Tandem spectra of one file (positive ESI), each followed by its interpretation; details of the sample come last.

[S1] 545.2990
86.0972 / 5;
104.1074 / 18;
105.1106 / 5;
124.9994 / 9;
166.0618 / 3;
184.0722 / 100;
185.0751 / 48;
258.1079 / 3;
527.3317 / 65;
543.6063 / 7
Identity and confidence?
By mass alone: 104.1074 C5H14NO+, 86.0972 C5H12N+. Often a marker: 104.1074 (choline); isomers are possible. Observed at 74 s.

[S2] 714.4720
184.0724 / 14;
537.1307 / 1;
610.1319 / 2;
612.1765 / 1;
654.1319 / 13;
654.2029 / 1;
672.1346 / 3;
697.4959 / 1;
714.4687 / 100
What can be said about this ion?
Likely formula C38H68NO9P ([M+H]+, ion C38H69NO9P+). Observed at 176 s.

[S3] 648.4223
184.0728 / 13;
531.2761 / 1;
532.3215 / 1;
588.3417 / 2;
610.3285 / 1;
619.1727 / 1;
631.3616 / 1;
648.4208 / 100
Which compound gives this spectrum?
Tentative composition C33H63NO9P+. Likely class: Glycerophospholipids. Observed at 153 s.
Annotated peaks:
  184.0728 C5H15NO4P+
  588.3417 C30H53O9P+•
  648.4208 precursor

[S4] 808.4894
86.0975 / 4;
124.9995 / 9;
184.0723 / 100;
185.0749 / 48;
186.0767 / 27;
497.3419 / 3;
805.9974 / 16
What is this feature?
Tentative composition C45H72NNaO8P+. Another ion of the same compound would help confirm this. Observed at 367 s.

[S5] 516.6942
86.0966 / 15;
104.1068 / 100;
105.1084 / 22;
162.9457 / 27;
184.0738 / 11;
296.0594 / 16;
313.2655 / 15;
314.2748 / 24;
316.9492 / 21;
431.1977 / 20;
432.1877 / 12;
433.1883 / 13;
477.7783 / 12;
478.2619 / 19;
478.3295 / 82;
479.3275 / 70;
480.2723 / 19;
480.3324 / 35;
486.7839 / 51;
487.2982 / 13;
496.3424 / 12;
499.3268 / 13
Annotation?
By mass alone: 104.1068 C5H14NO+, 86.0966 C5H12N+. Often a marker: 104.1068 (choline); isomers are possible. Observed at 100 s.

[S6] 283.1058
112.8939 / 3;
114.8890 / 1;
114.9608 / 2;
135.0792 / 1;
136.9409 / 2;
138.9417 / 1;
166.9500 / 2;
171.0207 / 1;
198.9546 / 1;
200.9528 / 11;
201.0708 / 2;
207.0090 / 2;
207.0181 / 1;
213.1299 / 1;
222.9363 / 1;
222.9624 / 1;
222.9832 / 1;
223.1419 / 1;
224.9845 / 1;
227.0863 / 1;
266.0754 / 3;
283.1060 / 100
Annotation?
Tentative composition C11H20KN2O4+. Another ion of the same compound would help confirm this. Observed at 26 s.

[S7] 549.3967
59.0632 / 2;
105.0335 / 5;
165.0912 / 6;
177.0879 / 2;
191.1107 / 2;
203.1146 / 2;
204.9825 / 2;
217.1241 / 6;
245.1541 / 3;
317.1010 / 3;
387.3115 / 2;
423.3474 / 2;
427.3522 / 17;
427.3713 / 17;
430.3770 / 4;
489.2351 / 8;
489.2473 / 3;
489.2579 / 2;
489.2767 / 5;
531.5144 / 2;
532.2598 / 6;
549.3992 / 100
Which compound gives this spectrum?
Not annotated. Observed at 334 s.

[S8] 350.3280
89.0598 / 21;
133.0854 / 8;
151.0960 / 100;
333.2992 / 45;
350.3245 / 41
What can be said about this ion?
Tentatively 2-[2-(2-tridecoxyethoxy)ethoxy]ethanol, CCCCCCCCCCCCCOCCOCCOCCO or a related isomer (C19H40O4, [M+NH4]+). Likely class: Organooxygen compounds. Observed at 134 s.
Annotated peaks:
  151.0960 C6H15O4+ loss of C13H29N
  333.2992 C19H41O4+ loss of NH3
  350.3245 precursor
Candidates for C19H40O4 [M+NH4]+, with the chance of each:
  2-[2-(2-tridecoxyethoxy)ethoxy]ethanol, CCCCCCCCCCCCCOCCOCCOCCO (0.51)
  none of these (0.49)

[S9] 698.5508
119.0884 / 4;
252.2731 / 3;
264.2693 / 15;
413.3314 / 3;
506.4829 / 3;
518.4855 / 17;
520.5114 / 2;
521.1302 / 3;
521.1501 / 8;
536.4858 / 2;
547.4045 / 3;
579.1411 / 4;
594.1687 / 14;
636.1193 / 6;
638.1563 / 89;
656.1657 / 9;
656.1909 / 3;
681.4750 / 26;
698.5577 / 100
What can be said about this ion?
Tentative composition C40H76NO8+. A better scan would help confirm this. Observed at 364 s.

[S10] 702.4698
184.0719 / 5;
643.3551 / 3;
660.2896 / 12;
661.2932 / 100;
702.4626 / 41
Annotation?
Tentative composition C37H69NO9P+. Much of the strong signal is not assigned to this ion. Observed at 158 s.

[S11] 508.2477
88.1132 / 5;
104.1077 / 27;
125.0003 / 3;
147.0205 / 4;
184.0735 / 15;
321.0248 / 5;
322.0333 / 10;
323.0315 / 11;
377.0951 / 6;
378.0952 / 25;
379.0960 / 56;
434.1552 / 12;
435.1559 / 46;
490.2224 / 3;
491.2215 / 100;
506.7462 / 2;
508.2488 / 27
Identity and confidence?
Mass differences fit NH3 to 491.2215. Tentative formulas, best first: C33H34NO4+ (score 0.52, explains 59%); C25H38N3O6S+ (score 0.42, explains 62%). Under C33H34NO4+: peaks explained: 491.2215 C33H31O4+, 435.1559 C29H23O4+, 379.0960 C25H15O4+. Observed at 129 s.

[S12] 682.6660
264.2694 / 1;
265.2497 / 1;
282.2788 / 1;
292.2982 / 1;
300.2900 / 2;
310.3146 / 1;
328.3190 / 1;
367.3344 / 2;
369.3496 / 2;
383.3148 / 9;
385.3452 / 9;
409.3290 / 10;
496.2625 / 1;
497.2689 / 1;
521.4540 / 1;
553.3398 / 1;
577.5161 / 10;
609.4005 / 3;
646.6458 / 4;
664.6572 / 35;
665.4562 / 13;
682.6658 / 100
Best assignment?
A weak lead: Cer 43:0;O3, C43H87NO4, [M+H]+. Observed at 536 s.

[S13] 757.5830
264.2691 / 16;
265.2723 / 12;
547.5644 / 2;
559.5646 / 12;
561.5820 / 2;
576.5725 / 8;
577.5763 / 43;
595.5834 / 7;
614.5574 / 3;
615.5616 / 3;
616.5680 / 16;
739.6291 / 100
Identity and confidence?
Tentative composition C42H82N2O7P+. Another ion of the same compound would help confirm this. Observed at 444 s.

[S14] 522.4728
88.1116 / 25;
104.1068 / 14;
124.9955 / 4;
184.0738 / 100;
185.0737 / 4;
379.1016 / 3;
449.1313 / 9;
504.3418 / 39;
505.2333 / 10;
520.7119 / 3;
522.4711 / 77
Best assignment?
By mass alone: 104.1068 C5H14NO+, 88.1116 C5H14N+. Observed at 157 s.

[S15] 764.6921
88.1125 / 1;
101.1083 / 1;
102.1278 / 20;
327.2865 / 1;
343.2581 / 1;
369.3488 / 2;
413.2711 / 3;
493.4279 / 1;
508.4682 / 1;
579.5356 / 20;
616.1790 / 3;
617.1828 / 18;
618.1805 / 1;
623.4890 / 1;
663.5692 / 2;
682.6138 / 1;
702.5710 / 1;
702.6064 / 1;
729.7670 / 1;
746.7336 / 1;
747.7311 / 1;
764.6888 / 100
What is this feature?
By mass alone: 102.1278 C6H16N+, 88.1125 C5H14N+. Observed at 571 s.

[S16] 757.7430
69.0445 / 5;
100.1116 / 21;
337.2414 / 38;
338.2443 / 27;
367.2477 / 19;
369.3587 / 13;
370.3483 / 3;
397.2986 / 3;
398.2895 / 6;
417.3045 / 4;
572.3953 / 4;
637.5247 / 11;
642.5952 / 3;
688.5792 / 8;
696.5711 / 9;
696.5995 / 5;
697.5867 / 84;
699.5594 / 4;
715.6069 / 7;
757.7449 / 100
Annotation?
By mass alone: 100.1116 C6H14N+, 69.0445 C3H5N2+. Observed at 562 s.

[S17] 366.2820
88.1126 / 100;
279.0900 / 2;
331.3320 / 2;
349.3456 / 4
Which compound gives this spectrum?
By mass alone: 88.1126 C5H14N+. Tentative formulas, best first: C22H40NOS+ (score 0.83, explains 69%). If right, neutral C22H39NOS, [M+H]+. Observed at 326 s.

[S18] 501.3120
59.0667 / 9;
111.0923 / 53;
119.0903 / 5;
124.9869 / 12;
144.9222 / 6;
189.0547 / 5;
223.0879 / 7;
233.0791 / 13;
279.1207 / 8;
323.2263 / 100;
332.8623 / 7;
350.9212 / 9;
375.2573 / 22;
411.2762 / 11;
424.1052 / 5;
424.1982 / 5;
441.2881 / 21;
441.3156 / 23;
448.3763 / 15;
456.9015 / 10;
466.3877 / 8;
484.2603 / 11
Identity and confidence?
Mass differences fit C2H4O2 to 441.2881. By mass alone: 111.0923 C6H11N2+. Observed at 212 s.

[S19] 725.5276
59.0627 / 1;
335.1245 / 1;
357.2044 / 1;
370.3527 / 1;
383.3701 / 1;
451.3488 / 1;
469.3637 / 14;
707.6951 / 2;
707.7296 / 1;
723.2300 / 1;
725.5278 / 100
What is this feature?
Probably CE 20:5;O, C47H74O3, as [M+K]+. Another ion of the same compound would help confirm this. Observed at 569 s.
Annotated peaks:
  469.3637 C31H49O3+
  725.5278 precursor

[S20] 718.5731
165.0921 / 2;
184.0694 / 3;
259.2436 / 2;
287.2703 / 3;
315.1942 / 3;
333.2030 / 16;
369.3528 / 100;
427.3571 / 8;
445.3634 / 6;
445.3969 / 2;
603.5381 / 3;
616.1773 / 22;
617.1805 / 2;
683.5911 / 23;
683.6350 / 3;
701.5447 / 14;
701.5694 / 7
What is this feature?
Likely formula C47H72O4 ([M+NH4]+, ion C47H76NO4+). Likely class: Steroids and steroid derivatives. A better scan would help confirm this. Observed at 531 s.
Annotated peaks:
  369.3528 C27H45+
  427.3571 C29H47O2+
  701.5447 C47H73O4+ loss of NH3
Candidates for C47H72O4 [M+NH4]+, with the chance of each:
  CCCCC1CCC(c2ccc(OC(=O)CCC(=O)OC3CCC4(C)C(=CCC5C4CCC4(C)C(C(C)CCCC(C)C)CCC54)C3)cc2)CC1 (0.12)
  CC(C)CCCC(C)C1CCC2C3CC=C4CC(OC(=O)CCCC=CCC5C=CC(=O)C5=CC=CCCCCCO)CCC4(C)C3CCC12C (in silico) (0.04)
  none of these (0.84)

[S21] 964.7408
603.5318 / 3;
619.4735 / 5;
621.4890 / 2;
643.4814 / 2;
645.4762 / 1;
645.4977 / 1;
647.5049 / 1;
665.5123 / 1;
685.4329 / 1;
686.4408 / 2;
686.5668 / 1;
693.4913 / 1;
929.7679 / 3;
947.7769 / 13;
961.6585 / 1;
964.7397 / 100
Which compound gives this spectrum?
Tentative composition C61H99NNaO6+. Another ion of the same compound would help confirm this. Observed at 577 s.

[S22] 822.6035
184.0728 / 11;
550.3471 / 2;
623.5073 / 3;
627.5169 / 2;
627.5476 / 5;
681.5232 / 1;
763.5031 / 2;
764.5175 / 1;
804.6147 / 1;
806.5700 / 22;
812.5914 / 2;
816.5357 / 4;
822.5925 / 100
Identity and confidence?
Tentative composition C47H85NO8P+. Observed at 365 s.
Annotated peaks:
  184.0728 C5H15NO4P+
  550.3471 C27H53NO8P+
  681.5232 C40H74O6P+ loss of C7H11NO2
  764.5175 C43H75NO8P+ loss of C4H10
  806.5700 C46H81NO8P+ loss of CH4
  822.5925 precursor

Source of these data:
Organism: Mus musculus
Strain: C57BL/6
Treatment: high-fat diet
Time: 24 weeks of age
Material: plasma
Project: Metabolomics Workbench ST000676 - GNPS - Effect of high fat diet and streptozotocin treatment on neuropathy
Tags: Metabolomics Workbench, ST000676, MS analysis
